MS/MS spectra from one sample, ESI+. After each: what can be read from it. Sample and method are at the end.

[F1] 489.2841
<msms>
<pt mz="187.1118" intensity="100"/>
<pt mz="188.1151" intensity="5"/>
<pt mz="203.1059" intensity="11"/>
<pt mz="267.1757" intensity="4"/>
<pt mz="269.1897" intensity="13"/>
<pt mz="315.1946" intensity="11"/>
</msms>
Assigned ions: 315.1946 C20H27O3+, 269.1897 C19H25O+, 187.1118 C13H15O+. Best ion formula, uncertain: C28H41O7+. Confidence 0.69. RT = 341 s

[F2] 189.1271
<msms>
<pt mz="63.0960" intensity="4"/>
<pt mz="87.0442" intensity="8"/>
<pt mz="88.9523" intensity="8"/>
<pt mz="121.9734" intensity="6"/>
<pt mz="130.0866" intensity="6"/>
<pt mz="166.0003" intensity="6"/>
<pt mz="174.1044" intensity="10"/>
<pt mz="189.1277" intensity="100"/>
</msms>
Best ion formula, uncertain: C13H17O+. Possibly formed in the source. RT = 374 s

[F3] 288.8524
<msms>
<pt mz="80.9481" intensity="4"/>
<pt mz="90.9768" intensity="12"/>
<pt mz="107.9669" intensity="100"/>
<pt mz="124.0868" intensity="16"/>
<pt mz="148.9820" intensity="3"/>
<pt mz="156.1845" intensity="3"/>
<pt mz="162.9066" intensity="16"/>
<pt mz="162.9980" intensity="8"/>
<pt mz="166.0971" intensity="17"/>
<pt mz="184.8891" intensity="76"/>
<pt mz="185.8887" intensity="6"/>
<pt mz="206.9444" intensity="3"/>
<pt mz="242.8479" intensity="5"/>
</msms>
Likely inorganic or metal-containing ion. Confidence 0.65. RT = 534 s

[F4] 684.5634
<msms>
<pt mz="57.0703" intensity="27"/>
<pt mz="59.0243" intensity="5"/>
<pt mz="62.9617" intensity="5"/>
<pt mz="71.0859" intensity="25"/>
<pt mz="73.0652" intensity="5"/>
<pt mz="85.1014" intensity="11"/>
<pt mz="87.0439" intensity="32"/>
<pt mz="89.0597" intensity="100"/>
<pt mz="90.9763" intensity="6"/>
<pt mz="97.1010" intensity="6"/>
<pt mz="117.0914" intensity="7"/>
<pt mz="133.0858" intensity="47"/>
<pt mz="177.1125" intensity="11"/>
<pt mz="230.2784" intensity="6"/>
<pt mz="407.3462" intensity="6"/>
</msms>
[M+NH4]+ of C36H74O10; a weak lead is CCCCCCCCCCCCCCCCCCOCCOCCOCCOCCOCCOCCOCCOCCOCCO or something close to it. Likely class: Organooxygen compounds. Confidence 0.53. RT = 539 s.
Chance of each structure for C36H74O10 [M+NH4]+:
- CCCCCCCCCCCCCCCCCCOCCOCCOCCOCCOCCOCCOCCOCCOCCO, p=0.53
- other, p=0.47

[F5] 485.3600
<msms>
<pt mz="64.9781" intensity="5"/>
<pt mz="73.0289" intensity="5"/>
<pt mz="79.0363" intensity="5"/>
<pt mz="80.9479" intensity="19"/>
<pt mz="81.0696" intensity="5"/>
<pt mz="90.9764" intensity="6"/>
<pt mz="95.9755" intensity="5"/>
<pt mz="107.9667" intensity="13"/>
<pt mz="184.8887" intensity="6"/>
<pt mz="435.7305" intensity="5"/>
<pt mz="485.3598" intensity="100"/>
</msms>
Best ion formula, uncertain: C26H54KO5+. This ion alone may not settle the call. RT = 543 s

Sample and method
Sample origin: Mus musculus
Instrument: Q Exactive
Study design: Fecal metabolomics of mice on different diets (high-fat, low-fat, normal chow) comparing wild type with Fpr1 knockout mice, plus ob/ob mice. The study asks how Fpr1 loss and diet shape the gut metabolome in type 2 diabetes models.
Preparation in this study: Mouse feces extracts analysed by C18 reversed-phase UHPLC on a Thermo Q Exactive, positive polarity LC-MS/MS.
Material: feces
Genotype: Fpr1 knockout
Medium: high-fat diet
Study: SEED - Fpr1
Tags: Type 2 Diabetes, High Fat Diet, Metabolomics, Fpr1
